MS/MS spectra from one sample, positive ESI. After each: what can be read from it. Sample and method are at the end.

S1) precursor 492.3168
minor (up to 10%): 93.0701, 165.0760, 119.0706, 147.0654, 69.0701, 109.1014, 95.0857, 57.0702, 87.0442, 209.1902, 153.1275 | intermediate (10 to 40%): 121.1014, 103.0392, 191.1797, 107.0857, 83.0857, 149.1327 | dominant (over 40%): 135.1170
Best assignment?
Formula candidates: C24H46NO9+ (100% of fragment height). The first would be C24H42O9 as [M+NH4]+. Under C24H46NO9+: fragment formulas: 191.1797 C14H23+, 165.0760 C6H13O5+, 149.1327 C11H17+, 147.0654 C6H11O4+, 135.1170 C10H15+, 121.1014 C9H13+, 119.0706 C5H11O3+, 109.1014 C8H13+, 107.0857 C8H11+, 103.0392 C4H7O3+, 95.0857 C7H11+, 93.0701 C7H9+, 83.0857 C6H11+, 69.0701 C5H9+, 57.0702 C4H9+. Retention 18.9 min.

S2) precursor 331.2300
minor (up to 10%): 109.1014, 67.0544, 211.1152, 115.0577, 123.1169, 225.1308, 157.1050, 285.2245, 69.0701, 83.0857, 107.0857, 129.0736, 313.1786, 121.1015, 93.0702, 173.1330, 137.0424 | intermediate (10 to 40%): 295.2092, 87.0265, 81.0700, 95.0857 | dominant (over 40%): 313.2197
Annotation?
Likely formula C18H34O3S ([M+H]+, ion C18H35O3S+). Estimated probability 0.80. Retention 18.9 min.
Peak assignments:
313.2197 = C18H33O2S+
295.2092 = C18H31OS+
285.2245 = C17H33OS+
157.1050 = C9H17S+
129.0736 = C7H13S+
123.1169 = C9H15+
115.0577 = C6H11S+
109.1014 = C8H13+
107.0857 = C8H11+
95.0857 = C7H11+
87.0265 = C4H7S+
83.0857 = C6H11+
81.0700 = C6H9+
69.0701 = C5H9+
67.0544 = C5H7+
Ranked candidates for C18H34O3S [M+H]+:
0.07 O=C(O)CCCCCCCC1CCC(CCCCCCO)S1 (in silico)
0.04 8-[3-[(2R)-2-hydroxyoctyl]thiiran-2-yl]octanoic acid, CCCCCCC(O)CC1SC1CCCCCCCC(=O)O
0.89 other

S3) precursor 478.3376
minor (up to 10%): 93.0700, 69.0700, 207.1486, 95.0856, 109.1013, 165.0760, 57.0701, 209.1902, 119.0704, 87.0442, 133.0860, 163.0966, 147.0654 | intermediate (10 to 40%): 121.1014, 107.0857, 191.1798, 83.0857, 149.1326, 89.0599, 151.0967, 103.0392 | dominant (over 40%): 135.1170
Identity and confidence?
Likely formula C24H44O8 ([M+NH4]+, ion C24H48NO8+). Estimated probability 0.88. Retention 19.0 min.
Peak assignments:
209.1902 = C14H25O+
191.1798 = C14H23+
165.0760 = C6H13O5+
151.0967 = C6H15O4+
149.1326 = C11H17+
135.1170 = C10H15+
121.1014 = C9H13+
119.0704 = C5H11O3+
109.1013 = C8H13+
107.0857 = C8H11+
103.0392 = C4H7O3+
95.0856 = C7H11+
93.0700 = C7H9+
89.0599 = C4H9O2+
87.0442 = C4H7O2+
83.0857 = C6H11+
69.0700 = C5H9+
57.0701 = C4H9+

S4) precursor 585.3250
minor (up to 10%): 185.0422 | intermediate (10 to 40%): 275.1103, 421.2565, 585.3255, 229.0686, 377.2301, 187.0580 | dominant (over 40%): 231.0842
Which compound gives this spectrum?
Likely formula C28H50O11 ([M+Na]+, ion C28H50NaO11+). Class: Carboxylic acids and derivatives. Another ion of the same compound would help confirm this. Estimated probability 0.89. Retention 19.0 min.
Peak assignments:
585.3255 = C28H50NaO11+ (precursor)
421.2565 = C22H38NaO6+
377.2301 = C20H34NaO5+
275.1103 = C10H20NaO7+
231.0842 = C8H16NaO6+
229.0686 = C8H14NaO6+
187.0580 = C6H12NaO5+

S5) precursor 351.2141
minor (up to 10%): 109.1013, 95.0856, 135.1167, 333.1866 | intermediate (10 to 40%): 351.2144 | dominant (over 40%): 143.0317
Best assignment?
Best ion formula, uncertain: C18H32NaO5+. This spectrum alone may not be enough to confirm it. Estimated probability 0.61. Retention 19.0 min.
Peak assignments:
351.2144 = C18H32NaO5+ (precursor)
143.0317 = C4H8NaO4+
109.1013 = C8H13+
95.0856 = C7H11+

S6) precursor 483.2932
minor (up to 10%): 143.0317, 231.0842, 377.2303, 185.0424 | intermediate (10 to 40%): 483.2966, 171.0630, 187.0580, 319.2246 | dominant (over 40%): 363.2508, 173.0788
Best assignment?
Likely formula C24H44O8 ([M+Na]+, ion C24H44NaO8+). Estimated probability 0.74. Retention 19.0 min.
Peak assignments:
483.2966 = C24H44NaO8+ (precursor)
377.2303 = C20H34NaO5+
363.2508 = C20H36NaO4+
319.2246 = C18H32NaO3+
231.0842 = C8H16NaO6+
187.0580 = C6H12NaO5+
185.0424 = C6H10NaO5+
173.0788 = C6H14NaO4+
171.0630 = C6H12NaO4+
143.0317 = C4H8NaO4+

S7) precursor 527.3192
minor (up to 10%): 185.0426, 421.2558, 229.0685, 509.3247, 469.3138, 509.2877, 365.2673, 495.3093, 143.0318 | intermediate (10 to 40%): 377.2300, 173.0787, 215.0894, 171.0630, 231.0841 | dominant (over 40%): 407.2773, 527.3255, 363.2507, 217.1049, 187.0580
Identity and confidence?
Formula candidates: C26H48NaO9+ (89% of fragment height). Retention 19.0 min.

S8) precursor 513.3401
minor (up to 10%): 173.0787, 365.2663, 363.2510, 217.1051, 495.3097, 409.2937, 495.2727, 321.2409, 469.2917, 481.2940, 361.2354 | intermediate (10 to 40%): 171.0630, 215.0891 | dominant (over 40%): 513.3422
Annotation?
Best ion formula, uncertain: C26H50NaO8+. Estimated probability 0.51. Retention 19.0 min.
Peak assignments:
513.3422 = C26H50NaO8+ (precursor)
409.2937 = C22H42NaO5+
365.2663 = C20H38NaO4+
363.2510 = C20H36NaO4+
217.1051 = C8H18NaO5+
215.0891 = C8H16NaO5+
173.0787 = C6H14NaO4+
171.0630 = C6H12NaO4+

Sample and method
MS platform: Q Exactive HF
Setting: river, Luxembourg monitoring
Method: LC-HRMS Q Exactive HF, positive mode
Extract: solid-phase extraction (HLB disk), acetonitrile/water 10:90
Material: river surface water
Title: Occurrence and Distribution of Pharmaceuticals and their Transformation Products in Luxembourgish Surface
